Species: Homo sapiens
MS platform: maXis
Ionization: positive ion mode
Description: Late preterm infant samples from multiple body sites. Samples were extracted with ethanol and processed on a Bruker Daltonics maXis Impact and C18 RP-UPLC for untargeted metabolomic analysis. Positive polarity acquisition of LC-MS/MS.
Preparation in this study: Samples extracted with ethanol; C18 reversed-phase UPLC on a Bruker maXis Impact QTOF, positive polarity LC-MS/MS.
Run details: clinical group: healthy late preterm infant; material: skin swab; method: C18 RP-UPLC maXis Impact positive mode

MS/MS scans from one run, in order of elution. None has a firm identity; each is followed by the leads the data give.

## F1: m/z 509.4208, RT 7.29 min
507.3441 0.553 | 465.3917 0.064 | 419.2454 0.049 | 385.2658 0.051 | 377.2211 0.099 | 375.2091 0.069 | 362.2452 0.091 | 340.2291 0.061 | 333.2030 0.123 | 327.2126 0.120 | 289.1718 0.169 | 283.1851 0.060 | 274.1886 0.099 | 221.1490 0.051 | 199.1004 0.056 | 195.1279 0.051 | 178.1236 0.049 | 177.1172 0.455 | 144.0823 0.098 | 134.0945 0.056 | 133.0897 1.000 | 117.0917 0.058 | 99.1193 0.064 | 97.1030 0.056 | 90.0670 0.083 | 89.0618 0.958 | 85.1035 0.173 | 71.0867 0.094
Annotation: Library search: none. No confident formula. By mass alone: 97.1030 C7H13+, 89.0618 C4H9O2+, 71.0867 C5H11+. Commonly read as 89.0618 (polyethylene glycol unit), though other structures fit.

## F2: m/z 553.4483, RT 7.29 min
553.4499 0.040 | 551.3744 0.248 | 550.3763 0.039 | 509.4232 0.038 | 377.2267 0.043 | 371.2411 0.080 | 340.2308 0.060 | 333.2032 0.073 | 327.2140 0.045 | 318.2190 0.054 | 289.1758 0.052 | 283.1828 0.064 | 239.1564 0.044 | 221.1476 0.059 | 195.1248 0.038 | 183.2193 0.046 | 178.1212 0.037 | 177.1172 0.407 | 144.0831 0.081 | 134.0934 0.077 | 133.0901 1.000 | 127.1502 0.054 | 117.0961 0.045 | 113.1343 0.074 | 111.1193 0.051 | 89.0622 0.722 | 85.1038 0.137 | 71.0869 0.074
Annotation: Ion formula probably C28H61N2O8+. Another ion of the same compound would help confirm this. (p = 0.74).
Fragment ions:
71.0869 C5H11+
113.1343 C8H17+
127.1502 C9H19+
221.1476 C9H21N2O4+
239.1564 C16H19N2+
289.1758 C13H25N2O5+
327.2140 C13H31N2O7+
340.2308 C15H34NO7+
371.2411 C15H35N2O8+
553.4499 precursor

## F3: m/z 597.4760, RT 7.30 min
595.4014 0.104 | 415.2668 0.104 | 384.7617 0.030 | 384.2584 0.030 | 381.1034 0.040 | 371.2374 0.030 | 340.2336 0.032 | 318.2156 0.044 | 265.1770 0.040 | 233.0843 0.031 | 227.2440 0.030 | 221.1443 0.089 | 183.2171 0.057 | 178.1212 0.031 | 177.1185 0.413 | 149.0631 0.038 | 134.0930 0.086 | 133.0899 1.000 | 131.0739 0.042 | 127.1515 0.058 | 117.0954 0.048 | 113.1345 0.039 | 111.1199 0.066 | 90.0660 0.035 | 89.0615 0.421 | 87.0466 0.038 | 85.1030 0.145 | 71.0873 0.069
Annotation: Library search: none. No confident formula. By mass alone: 89.0615 C4H9O2+, 85.1030 C6H13+, 71.0873 C5H11+. Commonly read as 89.0615 (polyethylene glycol unit), though other structures fit.

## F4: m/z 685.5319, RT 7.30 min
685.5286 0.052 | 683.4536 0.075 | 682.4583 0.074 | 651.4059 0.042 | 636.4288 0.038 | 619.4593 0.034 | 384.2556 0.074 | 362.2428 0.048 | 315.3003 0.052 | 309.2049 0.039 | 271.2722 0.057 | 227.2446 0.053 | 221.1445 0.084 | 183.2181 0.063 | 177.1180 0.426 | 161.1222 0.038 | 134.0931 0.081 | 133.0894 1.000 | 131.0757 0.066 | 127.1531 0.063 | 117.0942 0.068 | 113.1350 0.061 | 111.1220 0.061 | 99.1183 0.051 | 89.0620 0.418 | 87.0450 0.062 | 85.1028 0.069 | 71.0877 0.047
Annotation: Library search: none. No confident formula. By mass alone: 99.1183 C7H15+, 87.0450 C4H7O2+, 85.1028 C6H13+.

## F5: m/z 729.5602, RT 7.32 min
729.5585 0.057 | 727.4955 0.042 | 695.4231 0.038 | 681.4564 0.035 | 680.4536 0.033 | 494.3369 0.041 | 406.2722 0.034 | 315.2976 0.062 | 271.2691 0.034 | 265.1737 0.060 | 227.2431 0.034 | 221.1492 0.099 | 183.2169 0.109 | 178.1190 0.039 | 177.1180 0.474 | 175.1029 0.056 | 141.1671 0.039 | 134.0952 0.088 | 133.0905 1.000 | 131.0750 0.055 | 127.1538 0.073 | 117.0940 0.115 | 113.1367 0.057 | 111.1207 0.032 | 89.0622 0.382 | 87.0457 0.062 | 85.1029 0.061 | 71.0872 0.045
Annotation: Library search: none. No confident formula. By mass alone: 87.0457 C4H7O2+, 85.1029 C6H13+.

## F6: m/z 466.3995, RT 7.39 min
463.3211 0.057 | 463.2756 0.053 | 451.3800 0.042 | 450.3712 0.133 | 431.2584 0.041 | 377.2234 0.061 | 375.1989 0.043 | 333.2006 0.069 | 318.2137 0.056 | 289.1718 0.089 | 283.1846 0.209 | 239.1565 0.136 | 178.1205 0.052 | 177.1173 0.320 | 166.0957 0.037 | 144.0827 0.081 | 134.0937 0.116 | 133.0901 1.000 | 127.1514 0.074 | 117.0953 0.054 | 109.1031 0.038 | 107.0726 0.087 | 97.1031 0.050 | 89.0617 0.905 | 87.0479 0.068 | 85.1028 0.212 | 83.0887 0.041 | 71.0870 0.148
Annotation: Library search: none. No confident formula. By mass alone: 97.1031 C7H13+, 89.0617 C4H9O2+, 85.1028 C6H13+, 71.0870 C5H11+. Commonly read as 89.0617 (polyethylene glycol unit), though other structures fit.

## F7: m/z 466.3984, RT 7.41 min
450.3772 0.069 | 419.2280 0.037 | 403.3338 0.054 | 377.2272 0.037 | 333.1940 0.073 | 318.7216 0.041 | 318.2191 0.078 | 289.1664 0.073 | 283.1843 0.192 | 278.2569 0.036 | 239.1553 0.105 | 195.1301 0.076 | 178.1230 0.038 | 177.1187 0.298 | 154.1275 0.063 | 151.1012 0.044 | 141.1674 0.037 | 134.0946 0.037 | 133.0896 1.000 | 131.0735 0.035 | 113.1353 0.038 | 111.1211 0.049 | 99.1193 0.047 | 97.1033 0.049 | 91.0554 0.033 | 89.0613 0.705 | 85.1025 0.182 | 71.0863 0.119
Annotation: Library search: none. No confident formula. By mass alone: 89.0613 C4H9O2+, 85.1025 C6H13+, 71.0863 C5H11+. Commonly read as 89.0613 (polyethylene glycol unit), though other structures fit.

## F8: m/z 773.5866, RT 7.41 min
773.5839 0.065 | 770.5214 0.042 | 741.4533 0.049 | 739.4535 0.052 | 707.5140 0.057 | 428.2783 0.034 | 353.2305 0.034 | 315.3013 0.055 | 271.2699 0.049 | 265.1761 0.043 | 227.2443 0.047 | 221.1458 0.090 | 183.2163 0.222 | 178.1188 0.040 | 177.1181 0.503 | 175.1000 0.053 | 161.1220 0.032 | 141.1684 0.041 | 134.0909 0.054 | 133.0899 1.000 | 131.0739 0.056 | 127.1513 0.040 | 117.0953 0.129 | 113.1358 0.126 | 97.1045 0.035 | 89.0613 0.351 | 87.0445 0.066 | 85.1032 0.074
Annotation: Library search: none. No confident formula. By mass alone: 89.0613 C4H9O2+, 87.0445 C4H7O2+, 85.1032 C6H13+. Commonly read as 89.0613 (polyethylene glycol unit), though other structures fit.

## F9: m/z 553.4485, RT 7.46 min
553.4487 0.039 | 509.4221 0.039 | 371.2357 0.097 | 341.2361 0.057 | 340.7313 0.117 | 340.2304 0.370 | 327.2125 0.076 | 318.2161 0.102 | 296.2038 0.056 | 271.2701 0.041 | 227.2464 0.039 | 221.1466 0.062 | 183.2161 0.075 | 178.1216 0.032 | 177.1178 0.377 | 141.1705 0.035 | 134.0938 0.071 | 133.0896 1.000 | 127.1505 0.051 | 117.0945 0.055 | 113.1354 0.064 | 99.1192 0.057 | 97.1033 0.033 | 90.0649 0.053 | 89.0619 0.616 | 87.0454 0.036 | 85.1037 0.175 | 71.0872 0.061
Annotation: Ion formula probably C28H61N2O8+. Another ion of the same compound would help confirm this. Some main peaks are unassigned, so the spectrum may be mixed.

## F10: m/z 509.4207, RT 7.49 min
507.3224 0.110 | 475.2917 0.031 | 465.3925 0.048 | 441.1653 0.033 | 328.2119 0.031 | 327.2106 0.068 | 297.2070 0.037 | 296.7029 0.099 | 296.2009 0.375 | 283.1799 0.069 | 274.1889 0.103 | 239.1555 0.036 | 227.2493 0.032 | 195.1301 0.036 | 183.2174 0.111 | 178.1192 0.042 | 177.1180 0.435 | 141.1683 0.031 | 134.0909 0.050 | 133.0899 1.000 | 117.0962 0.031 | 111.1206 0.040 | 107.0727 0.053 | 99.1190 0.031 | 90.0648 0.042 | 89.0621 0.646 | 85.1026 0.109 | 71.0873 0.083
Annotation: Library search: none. No confident formula. By mass alone: 85.1026 C6H13+, 71.0873 C5H11+.

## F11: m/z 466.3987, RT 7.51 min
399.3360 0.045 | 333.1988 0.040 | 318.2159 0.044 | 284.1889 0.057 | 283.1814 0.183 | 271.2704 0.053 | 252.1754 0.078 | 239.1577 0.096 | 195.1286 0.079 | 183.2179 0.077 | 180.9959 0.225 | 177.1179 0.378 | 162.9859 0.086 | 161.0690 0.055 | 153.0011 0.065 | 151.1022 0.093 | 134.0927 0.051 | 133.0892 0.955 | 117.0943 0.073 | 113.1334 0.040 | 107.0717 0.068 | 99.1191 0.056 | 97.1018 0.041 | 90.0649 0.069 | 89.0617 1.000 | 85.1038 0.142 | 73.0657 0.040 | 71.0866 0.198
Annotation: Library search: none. No confident formula. By mass alone: 89.0617 C4H9O2+, 71.0866 C5H11+. Commonly read as 89.0617 (polyethylene glycol unit), though other structures fit.

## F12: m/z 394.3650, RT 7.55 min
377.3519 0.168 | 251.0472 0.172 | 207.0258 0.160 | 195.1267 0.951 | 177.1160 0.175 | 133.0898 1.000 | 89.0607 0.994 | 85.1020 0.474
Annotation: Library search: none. No confident formula. By mass alone: 89.0607 C4H9O2+, 85.1020 C6H13+. Commonly read as 89.0607 (polyethylene glycol unit), though other structures fit.

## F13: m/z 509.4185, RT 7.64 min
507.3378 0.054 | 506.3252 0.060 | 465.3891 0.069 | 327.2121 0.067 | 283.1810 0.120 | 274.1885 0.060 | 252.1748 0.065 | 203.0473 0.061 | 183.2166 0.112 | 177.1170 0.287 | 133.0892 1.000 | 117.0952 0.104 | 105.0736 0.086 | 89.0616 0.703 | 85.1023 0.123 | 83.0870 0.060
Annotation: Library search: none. No confident formula. By mass alone: 89.0616 C4H9O2+, 85.1023 C6H13+, 83.0870 C6H11+. Commonly read as 89.0616 (polyethylene glycol unit), though other structures fit.

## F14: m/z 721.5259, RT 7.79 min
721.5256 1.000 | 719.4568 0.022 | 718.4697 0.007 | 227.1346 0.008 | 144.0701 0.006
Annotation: Ion formula probably C40H74NaO9+. Another ion of the same compound would help confirm this.

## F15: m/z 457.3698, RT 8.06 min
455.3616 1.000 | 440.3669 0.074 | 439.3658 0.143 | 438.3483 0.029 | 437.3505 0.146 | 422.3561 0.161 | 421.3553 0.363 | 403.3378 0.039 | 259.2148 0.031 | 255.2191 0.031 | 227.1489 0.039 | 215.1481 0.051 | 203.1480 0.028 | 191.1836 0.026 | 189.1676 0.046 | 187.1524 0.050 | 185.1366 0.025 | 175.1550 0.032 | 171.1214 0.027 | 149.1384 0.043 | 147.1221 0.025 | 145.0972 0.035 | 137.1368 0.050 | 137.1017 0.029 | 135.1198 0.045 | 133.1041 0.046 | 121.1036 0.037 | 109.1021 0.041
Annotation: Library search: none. Ranked ion formulas (unconfirmed): C27H53O3S+ (score 0.09, explains 77%).
